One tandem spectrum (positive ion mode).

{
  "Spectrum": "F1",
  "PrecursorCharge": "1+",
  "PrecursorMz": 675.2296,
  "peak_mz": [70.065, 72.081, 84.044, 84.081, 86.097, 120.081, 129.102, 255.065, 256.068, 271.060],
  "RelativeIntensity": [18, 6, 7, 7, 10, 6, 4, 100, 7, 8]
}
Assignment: Small ions: 120.081 C8H10N+, 86.097 C5H12N+, 84.081 C5H10N+, 84.044 C4H6NO+, 72.081 C4H10N+, 70.065 C4H8N+. Often a marker: 70.065 (proline immonium); isomers are possible. Elutes at 3.7 min.

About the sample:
Source given for the study: C57BL/6N
MS platform: Q Exactive
Preparation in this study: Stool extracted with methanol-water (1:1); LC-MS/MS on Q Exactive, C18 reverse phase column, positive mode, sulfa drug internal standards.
Material: control food
Latitude and longitude as deposited: 42.06 N, 87.67 W
Time: post stress
Method: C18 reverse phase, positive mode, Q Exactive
Extract: methanol-water (1:1)
Dataset: ONR Primary - Stool
